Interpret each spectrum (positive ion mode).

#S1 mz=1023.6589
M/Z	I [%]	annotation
240.1598	100	C13H22NO3+
679.5264	80
598.4323	31
118.1228	28	C6H16NO+
715.5477	22
212.1648	21	C12H22NO2+
153.1276	21	C10H17O+
321.2544	12	C19H33N2O2+
171.1382	7	C10H19O2+
254.1752	7	C14H24NO3+
509.3965	7
491.3854	7
552.4253	6
428.3015	6
What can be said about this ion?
Tentative composition C48H87N12O12+. Another ion of the same compound would help confirm this. Estimated probability 0.84. tR 8.3 min.

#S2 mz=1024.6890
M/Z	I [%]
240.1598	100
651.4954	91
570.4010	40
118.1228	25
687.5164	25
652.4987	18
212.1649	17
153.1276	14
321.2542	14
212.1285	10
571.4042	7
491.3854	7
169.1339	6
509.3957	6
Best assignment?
By mass alone: 169.1339 C9H17N2O+, 153.1276 C10H17O+, 118.1228 C6H16NO+. Formula: undetermined. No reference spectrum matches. tR 8.0 min.

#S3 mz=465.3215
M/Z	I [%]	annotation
153.1277	100	C10H17O+
135.1171	52	C10H15+
185.1540	34	C11H21O2+
111.0443	23	C6H7O2+
123.0808	12	C8H11O+
107.0858	11	C8H11+
171.1383	8	C10H19O2+
101.0600	8	C5H9O2+
115.0757	8	C6H11O2+
111.0807	6	C7H11O+
113.0600	6	C6H9O2+
325.2750	6	C20H37O3+ loss of C7H8O3
154.1310	5
465.3181	4	C27H45O6+ precursor
What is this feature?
Tentative composition C27H45O6+. Estimated probability 0.63. tR 7.6 min.

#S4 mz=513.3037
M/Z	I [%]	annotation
513.3041	100	C25H46NaO9+ precursor
329.1577	11	C14H26NaO7+ loss of C11H20O2
183.0995	9	C8H16NaO3+
367.2460	4	C19H36NaO5+ loss of C6H10O4
123.0806	3	C8H11O+
123.0418	2	C5H8NaO2+
325.2747	2	C20H37O3+ loss of C5H9NaO6
169.0473	1	C6H10NaO4+
133.0860	1	C6H13O3+
109.0649	1	C7H9O+
115.0754	1	C6H11O2+
137.0575	1	C6H10NaO2+
113.0599	1	C6H9O2+
330.1618	1
Best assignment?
Tentative composition C25H46NaO9+. Estimated probability 0.51. tR 7.5 min.

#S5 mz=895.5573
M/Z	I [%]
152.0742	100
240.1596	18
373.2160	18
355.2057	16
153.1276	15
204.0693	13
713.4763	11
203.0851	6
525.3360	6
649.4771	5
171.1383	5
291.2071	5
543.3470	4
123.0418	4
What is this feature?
By mass alone: 171.1383 C10H19O2+, 153.1276 C10H17O+. Formula: undetermined. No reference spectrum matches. tR 8.0 min.

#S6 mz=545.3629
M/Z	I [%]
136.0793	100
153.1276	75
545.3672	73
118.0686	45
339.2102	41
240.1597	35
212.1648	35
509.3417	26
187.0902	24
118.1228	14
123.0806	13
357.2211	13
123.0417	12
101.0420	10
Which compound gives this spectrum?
Neutral losses: 2 H2O to 509.3417. By mass alone: 153.1276 C10H17O+, 123.0806 C8H11O+, 118.1228 C6H16NO+. Formula: undetermined. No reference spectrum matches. tR 8.0 min.

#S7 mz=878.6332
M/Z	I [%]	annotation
240.1597	100	C13H22NO3+
651.4954	84
118.1228	38	C6H16NO+
212.1284	32	C11H18NO3+
570.4007	30	C31H56NO8+
153.1277	27	C10H17O+
212.1648	21	C12H22NO2+
652.5004	15
687.5163	15	C37H71N2O9+ loss of C8H17NO4
321.2542	14	C19H33N2O2+
171.1383	11	C10H19O2+
169.1339	11	C9H17N2O+
549.3865	9
184.1332	7	C10H18NO2+
Identity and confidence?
Tentative composition C45H88N3O13+. Another ion of the same compound would help confirm this. Estimated probability 0.54. tR 8.2 min.

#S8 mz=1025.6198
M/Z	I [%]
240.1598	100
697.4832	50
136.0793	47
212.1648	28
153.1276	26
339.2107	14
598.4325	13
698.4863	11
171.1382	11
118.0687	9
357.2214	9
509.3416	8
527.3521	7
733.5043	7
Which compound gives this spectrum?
By mass alone: 171.1382 C10H19O2+, 153.1276 C10H17O+. Formula: undetermined. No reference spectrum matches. tR 8.1 min.

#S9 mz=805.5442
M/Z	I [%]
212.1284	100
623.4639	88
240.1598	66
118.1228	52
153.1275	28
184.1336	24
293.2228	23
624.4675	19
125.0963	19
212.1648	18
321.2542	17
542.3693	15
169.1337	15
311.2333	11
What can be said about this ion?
By mass alone: 169.1337 C9H17N2O+, 153.1275 C10H17O+, 125.0963 C8H13O+, 118.1228 C6H16NO+. Formula: undetermined. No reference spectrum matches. tR 7.9 min.

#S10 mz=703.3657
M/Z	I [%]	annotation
703.3672	100	C33H60KO13+ precursor
123.0807	16	C8H11O+
123.0419	11
113.0599	8	C6H9O2+
137.0577	8
137.0962	6	C9H13O+
197.0792	5
109.1013	5	C8H13+
121.1013	5	C9H13+
139.0750	4	C8H11O2+
111.0806	4	C7H11O+
133.0862	4	C6H13O3+
429.4037	4
698.3674	4
Best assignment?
Tentative composition C33H60KO13+. Another ion of the same compound would help confirm this. Estimated probability 0.71. tR 7.6 min.

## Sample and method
Source: Variovorax sp. YR266
Instrument: Q Exactive
Material: culture supernatant
Extract: methanol-water (1:1)
Method: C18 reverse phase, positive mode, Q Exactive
Strain: Variovorax sp. YR266
Medium: R2A
Dataset: Populus trees 153 microbial isolates
Keywords: Populus tree, Plant-microbiome
